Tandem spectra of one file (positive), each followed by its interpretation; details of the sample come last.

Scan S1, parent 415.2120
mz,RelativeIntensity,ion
91.043,6,
119.060,8,
119.084,100,C9H11+
130.043,4,
135.078,20,C9H11O+
147.052,4,
149.054,4,
185.092,5,
267.100,6,C17H15O3+
281.137,8,C15H21O5+
314.894,4,
339.246,4,
347.381,5,
353.086,6,
363.245,5,
370.941,6,
413.136,4,
415.216,16,
Result: C24H31O6+; most likely C24H30O6 as [M+H]+. No structure assigned. A better scan would help confirm this. It comes off at 4.0 min.

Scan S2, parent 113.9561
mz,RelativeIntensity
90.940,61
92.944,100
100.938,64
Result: Likely inorganic or metal-containing ion. It comes off at 4.5 min.

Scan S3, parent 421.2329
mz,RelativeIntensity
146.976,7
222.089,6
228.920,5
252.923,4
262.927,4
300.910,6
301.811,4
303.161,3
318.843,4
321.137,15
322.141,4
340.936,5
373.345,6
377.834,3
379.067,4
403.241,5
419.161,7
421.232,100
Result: Composition C18H39NaO7P+; not identified further. A better scan would help confirm this. It comes off at 4.6 min.

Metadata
Source: Homo sapiens
Instrument: maXis
This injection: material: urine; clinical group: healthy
Dataset: DrugMetabolism
Accession: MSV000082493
